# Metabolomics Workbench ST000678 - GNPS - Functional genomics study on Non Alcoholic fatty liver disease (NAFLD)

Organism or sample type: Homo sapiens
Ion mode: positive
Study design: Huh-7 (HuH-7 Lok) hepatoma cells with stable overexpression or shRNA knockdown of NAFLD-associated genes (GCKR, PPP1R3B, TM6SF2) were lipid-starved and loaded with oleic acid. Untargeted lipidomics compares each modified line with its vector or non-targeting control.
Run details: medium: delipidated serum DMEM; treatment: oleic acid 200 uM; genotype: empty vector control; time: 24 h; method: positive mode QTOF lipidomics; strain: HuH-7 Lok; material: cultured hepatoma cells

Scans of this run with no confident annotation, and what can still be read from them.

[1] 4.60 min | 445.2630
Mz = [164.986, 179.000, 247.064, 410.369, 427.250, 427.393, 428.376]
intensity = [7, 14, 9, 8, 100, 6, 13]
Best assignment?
Formula candidates: C23H41O6S+, score 0.20. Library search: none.

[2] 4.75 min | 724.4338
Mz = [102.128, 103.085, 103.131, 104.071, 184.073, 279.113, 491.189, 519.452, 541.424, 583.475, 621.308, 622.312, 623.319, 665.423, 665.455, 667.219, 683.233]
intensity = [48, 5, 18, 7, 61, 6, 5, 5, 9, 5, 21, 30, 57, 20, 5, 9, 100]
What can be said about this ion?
Fragments with one fitting formula: 104.071 C4H10NO2+, 102.128 C6H16N+. No confident formula. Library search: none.

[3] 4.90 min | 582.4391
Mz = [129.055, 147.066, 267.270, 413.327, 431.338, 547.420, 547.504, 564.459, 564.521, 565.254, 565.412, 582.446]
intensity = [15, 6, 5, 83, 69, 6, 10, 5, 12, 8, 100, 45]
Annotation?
Neutral losses: NH3 to 565.412. Peaks explained: 565.412 C33H57O7+, 431.338 C24H47O6+, 413.327 C24H45O5+, 267.270 C18H35O+, 129.055 C6H9O3+. Ion formula probably C33H60NO7+.

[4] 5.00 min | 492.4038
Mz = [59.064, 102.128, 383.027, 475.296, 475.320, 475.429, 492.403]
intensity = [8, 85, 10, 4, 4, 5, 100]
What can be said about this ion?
Ion formula probably C30H54NO4+. The call may need more than this one scan.

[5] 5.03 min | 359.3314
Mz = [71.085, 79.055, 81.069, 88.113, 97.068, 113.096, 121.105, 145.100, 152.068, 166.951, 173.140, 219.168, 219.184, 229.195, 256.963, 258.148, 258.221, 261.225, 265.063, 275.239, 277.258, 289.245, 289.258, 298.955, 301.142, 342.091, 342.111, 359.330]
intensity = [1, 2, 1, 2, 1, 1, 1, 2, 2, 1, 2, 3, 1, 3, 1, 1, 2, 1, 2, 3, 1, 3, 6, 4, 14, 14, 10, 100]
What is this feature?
Fragments with one fitting formula: 145.100 C11H13+, 88.113 C5H14N+, 79.055 C6H7+, 71.085 C5H11+. No confident formula. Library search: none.

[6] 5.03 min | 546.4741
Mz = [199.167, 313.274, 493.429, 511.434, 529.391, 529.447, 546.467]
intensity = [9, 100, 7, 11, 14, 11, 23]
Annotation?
Neutral losses: NH3 to 529.447. Formula candidates: C31H64NO6+, score 0.59. The first would be C31H60O6 as [M+NH4]+. If C31H64NO6+: main product ions: 511.434 C31H59O5+, 313.274 C19H37O3+. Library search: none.

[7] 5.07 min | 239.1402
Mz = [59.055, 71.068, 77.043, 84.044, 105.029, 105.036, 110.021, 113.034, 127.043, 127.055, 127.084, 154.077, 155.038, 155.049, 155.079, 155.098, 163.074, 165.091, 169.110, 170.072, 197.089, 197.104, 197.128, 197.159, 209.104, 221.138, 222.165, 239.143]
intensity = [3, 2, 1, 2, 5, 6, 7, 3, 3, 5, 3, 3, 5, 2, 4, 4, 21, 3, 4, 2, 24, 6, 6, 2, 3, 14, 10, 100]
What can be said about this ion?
Fragments with one fitting formula: 113.034 C4H5N2O2+, 84.044 C4H6NO+. No confident formula. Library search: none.

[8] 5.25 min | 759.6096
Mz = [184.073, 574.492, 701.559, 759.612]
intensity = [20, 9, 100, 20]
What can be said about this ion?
Formula candidates: C42H83N2O9+, score 0.12. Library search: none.

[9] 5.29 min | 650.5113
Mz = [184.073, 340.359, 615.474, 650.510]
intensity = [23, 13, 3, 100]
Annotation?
Neutral losses: H2O + NH3 to 615.474. Main product ions: 615.474 C35H68O6P+, 340.359 C22H46NO+, 184.073 C5H15NO4P+. Likely the lipid PC O-27:0 (C35H72NO7P, [M+H]+).

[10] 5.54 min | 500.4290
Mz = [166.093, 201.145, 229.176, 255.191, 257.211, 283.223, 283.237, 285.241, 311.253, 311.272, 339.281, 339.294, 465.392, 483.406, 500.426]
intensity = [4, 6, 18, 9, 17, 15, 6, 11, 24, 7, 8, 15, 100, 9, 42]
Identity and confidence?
Neutral losses: H2O + NH3 to 465.392. Ion formula probably C29H58NO5+.

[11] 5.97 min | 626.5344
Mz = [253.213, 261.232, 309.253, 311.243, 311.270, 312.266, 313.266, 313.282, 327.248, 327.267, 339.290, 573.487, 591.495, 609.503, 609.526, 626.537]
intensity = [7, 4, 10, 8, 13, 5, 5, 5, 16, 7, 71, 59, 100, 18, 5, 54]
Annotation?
Neutral losses: H2O + NH3 to 591.495. Fragments: 591.495 C37H67O5+, 573.487 C37H65O4+, 339.290 C21H39O3+, 327.267 C23H35O+. Ion C37H72NO6+, likely [M+NH4]+ of C37H68O6; structure open. Likely class: Glycerolipids.

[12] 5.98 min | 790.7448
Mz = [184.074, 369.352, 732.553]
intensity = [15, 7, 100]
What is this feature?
Ion formula probably C54H96NO2+. Some main peaks are unassigned, so the spectrum may be mixed.

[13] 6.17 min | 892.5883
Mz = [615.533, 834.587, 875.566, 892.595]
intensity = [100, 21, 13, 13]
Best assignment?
Neutral losses: NH3 to 875.566. Main product ions: 834.587 C44H85NO11P+, 615.533 C40H71O4+. Ion formula probably C46H87NO13P+. Likely class: Glycerophospholipids.

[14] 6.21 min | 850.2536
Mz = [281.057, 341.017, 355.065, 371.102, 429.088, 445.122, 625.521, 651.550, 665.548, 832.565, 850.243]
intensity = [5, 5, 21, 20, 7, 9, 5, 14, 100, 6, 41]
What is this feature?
Reads as siloxane background ion. A better scan would help confirm this.

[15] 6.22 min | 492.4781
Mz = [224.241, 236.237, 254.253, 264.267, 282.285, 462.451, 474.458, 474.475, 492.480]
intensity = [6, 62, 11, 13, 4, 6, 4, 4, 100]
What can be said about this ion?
A weak lead: Cer 32:1;O2, C32H63NO3, [M+H-H2O]+. Another ion of the same compound would help confirm this.

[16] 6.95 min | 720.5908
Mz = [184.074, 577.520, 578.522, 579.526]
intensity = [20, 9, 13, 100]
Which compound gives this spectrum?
Ion formula probably C40H83NO7P+. A better scan would help confirm this.

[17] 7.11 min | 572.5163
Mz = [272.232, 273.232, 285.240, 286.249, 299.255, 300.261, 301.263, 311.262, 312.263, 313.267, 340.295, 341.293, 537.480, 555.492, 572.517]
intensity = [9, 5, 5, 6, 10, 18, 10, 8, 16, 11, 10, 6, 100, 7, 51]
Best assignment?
Neutral losses: H2O + NH3 to 537.480. Ion formula probably C34H68NO5+. What was isolated is the M+2 isotope of that ion.

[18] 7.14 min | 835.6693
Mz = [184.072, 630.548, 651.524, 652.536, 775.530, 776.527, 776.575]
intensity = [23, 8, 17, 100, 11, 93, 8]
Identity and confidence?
Ion formula probably C49H92N2O6P+. A better scan would help confirm this.

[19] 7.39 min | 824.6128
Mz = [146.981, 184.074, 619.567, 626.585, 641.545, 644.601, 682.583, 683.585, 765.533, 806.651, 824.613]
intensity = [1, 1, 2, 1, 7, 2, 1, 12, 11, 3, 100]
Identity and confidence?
Main product ions: 682.583 C39H82NNaO4P+, 146.981 C2H5NaO4P+. Ion formula probably C45H88NNaO8P+.
